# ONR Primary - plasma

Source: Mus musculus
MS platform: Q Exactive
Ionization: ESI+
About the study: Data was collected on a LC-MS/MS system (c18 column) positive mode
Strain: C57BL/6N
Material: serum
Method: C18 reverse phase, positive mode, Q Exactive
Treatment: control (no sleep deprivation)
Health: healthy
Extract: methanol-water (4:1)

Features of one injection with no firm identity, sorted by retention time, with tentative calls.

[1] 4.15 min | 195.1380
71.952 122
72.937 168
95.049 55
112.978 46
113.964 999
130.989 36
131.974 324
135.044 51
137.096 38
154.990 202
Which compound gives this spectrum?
Likely formula C12H18O2 ([M+H]+, ion C12H19O2+). Some main peaks are unassigned, so the spectrum may be mixed.

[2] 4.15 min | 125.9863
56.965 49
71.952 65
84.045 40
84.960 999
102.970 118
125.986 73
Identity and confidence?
Reads as calcium adduct ion (CaC3H4NO2+). (p = 0.65)

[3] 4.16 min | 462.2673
126.022 999 C2H8NO3S+
159.117 293 C12H15+
199.149 335 C15H19+
208.064 328 C7H14NO4S+
209.132 497 C16H17+
213.164 252 C16H21+
227.143 367 C16H19O+
319.242 630 C24H31+
337.252 983 C24H33O+
462.268 948 precursor
Annotation?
Tentative composition C26H40NO4S+. (p = 0.64)

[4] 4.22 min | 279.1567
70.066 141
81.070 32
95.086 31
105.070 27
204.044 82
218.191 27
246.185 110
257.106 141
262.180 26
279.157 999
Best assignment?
Low-mass fragments fit 95.086 C7H11+, 81.070 C6H9+, 70.066 C4H8N+. Possible markers: 70.066 (proline immonium). No formula scored well. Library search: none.

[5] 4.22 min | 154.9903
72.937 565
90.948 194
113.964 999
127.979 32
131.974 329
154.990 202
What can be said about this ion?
Likely inorganic or metal-containing ion. (p = 0.80)

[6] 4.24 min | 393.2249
193.084 44 C9H14NaO3+
303.193 138 C17H28NaO3+ (C3H6O3 lost)
331.188 219 C18H28NaO4+ (C2H6O2 lost)
339.194 156
349.199 85 C18H30NaO5+ (C2H4O lost)
357.204 682
358.208 67
375.215 999 C20H32NaO5+ (H2O lost)
376.217 92
393.226 953 precursor
Which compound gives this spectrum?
Tentatively TXB2, CCCCCC(O)C=CC1OC(O)CC(O)C1CC=CCCCC(=O)O (C20H34O6, [M+Na]+). Likely class: Fatty Acyls. (p = 0.53).
Ranked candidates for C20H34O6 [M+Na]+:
  TXB2, CCCCCC(O)C=CC1OC(O)CC(O)C1CC=CCCCC(=O)O: 53%
  6-keto-PGF1a, CCCCCC(O)C=CC1C(O)CC(O)C1CC(=O)CCCCC(=O)O: 8%
  other: 39%

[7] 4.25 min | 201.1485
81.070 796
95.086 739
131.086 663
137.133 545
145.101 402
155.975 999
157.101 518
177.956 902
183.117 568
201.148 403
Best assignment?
Likely formula C11H20O3 ([M+H]+, ion C11H21O3+).

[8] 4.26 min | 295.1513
67.055 250 C5H7+
69.070 243 C5H9+
79.054 220 C6H7+
81.070 263 C6H9+
93.070 247 C7H9+
121.101 263 C9H13+
133.102 249 C10H13+
135.117 245 C10H15+
277.215 523
295.152 999 precursor
Which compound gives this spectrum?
Tentative composition C14H24NaO5+. (p = 0.52)

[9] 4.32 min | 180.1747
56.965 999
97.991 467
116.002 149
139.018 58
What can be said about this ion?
The ion is C12H22N+. May be an in-source fragment. Some main peaks are unassigned, so the spectrum may be mixed.

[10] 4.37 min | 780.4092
86.097 423 C5H12N+
130.065 161 C9H8N+
136.076 144 C8H10NO+
141.102 567 C7H13N2O+
159.092 999 C10H11N2+
187.087 239 C11H11N2O+
272.176 257 C16H22N3O+
300.170 592 C17H22N3O2+
322.155 287 C19H20N3O2+
350.151 162
Annotation?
Likely formula C43H53N7O7 ([M+H]+, ion C43H54N7O7+). (p = 0.85)

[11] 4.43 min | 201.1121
56.965 103
99.044 999 C5H7O2+
127.039 725 C6H7O3+ (C4H10O lost)
131.085 102
153.959 115
155.974 256
156.081 112
159.081 381
177.957 216
182.996 126
Annotation?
Likely formula C10H16O4 ([M+H]+, ion C10H17O4+). (p = 0.78)

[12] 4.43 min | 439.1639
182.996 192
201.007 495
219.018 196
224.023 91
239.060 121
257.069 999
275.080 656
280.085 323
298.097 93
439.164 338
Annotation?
Tentative formulas, best first: C19H27N4O6S+ 0.18. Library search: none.

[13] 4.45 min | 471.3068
62.061 37
81.070 49 C6H9+
84.081 45 C5H10N+
102.091 999 C5H12NO+
123.117 119 C9H15+
140.068 32
184.170 36
471.306 188 precursor
What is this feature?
Tentative composition C24H43N2O7+. (p = 0.80)

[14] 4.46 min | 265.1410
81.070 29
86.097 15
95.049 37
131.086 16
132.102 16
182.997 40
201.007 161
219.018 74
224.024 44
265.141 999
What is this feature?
Tentative composition C13H22NaO4+. This ion alone may not settle the call.

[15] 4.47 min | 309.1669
76.022 34
81.070 31 C6H9+
95.049 42 C6H7O+
127.075 88 C7H11O2+
258.150 16
273.185 26
290.176 30
290.211 31
291.195 40
309.168 999 precursor
Best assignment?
Tentative composition C15H26NaO5+. (p = 0.65)

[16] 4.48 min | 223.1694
81.070 430 C6H9+
93.070 249 C7H9+
95.086 301 C7H11+
97.065 341 C6H9O+
107.086 560 C8H11+
141.959 223
147.117 536 C11H15+ (C3H8O2 lost)
155.975 325
200.972 251
223.169 999 precursor
What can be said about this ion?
Tentative composition C14H23O2+. (p = 0.57)

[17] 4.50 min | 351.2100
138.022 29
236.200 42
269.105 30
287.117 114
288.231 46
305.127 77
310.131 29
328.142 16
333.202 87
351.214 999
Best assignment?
No formula scored well. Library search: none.

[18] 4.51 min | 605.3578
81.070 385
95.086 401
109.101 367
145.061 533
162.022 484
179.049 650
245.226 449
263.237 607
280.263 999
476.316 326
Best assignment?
Neutral losses: C5H7NO3 to 476.316. Low-mass fragments fit 145.061 C5H9N2O3+, 109.101 C8H13+, 95.086 C7H11+, 81.070 C6H9+. Tentative formulas, best first: C36H49N2O6+ 0.33. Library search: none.

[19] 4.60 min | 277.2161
67.055 409 C5H7+
79.054 362 C6H7+
81.070 498 C6H9+
93.070 762 C7H9+
95.086 429 C7H11+
107.086 569 C8H11+
121.101 529 C9H13+
135.117 812 C10H15+
165.070 999
277.216 737 precursor
Annotation?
The ion is C18H29O2+. (p = 1.00)

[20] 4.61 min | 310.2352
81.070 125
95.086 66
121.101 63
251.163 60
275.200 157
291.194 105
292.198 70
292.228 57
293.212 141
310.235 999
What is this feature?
Neutral losses: C3H9N to 251.163. Low-mass fragments fit 95.086 C7H11+, 81.070 C6H9+. No formula scored well. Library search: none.

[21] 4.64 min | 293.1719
81.070 91 C6H9+
93.070 84 C7H9+
95.049 72 C6H7O+
95.085 71 C7H11+
107.085 82 C8H11+
133.102 76 C10H13+
232.207 109
260.201 149
275.200 135
293.173 999 precursor
Annotation?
Tentative composition C15H26NaO4+. A better scan would help confirm this. (p = 0.76)

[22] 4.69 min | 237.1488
67.055 183 C5H7+
81.070 220 C6H9+
95.086 269 C7H11+
109.101 216 C8H13+
135.080 622 C9H11O+
178.123 868
181.086 862 C10H13O3+ (C4H8 lost)
195.138 429 C12H19O2+ (C2H2O lost)
205.134 169
237.148 999 precursor
Which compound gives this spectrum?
The ion is C14H21O3+. (p = 0.91)

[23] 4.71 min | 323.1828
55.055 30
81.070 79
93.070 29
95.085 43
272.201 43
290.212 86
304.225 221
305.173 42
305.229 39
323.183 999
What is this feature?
Tentative composition C16H28NaO5+. This ion alone may not settle the call.

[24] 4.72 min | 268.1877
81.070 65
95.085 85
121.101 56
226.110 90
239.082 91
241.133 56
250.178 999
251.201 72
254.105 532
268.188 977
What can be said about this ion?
Neutral losses: H2O to 250.178. No formula scored well. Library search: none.

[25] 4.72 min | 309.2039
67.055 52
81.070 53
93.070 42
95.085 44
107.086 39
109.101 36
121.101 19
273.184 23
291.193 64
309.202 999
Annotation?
Neutral losses: H2O to 291.193, 2 H2O to 273.184. Low-mass fragments fit 121.101 C9H13+, 109.101 C8H13+, 107.086 C8H11+, 95.085 C7H11+, 93.070 C7H9+, 81.070 C6H9+, 67.055 C5H7+. Tentative formulas, best first: C16H30NaO4+ 0.10. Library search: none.

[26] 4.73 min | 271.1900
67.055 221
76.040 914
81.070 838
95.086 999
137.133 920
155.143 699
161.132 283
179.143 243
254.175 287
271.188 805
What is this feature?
Low-mass fragments fit 155.143 C10H19O+, 137.133 C10H17+, 95.086 C7H11+, 81.070 C6H9+, 67.055 C5H7+. No formula scored well. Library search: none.

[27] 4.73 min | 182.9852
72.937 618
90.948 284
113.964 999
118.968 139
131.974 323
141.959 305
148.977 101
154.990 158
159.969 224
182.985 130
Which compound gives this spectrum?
Likely inorganic or metal-containing ion. (p = 0.80)

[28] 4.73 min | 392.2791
69.070 18 C5H9+
149.024 19 C8H5O3+
185.026 14
190.123 127 C12H16NO+
222.148 48 C13H20NO2+
380.926 14
392.280 999 precursor
What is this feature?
Tentative composition C23H38NO4+. (p = 0.77)

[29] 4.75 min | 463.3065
55.055 67 C4H7+
67.055 90 C5H7+
85.065 108 C5H9O+
109.101 77 C8H13+
113.060 119 C6H9O2+
249.164 325 C19H21+
267.174 477
285.185 999 C19H25O2+
286.190 77
445.295 105 C27H41O5+ (H2O lost)
Annotation?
Likely formula C27H42O6 ([M+H]+, ion C27H43O6+). Likely class: Steroids and steroid derivatives. (p = 0.86)

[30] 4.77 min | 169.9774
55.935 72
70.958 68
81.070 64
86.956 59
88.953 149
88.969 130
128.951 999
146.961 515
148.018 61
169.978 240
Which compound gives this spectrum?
Likely inorganic or metal-containing ion. (p = 0.80)
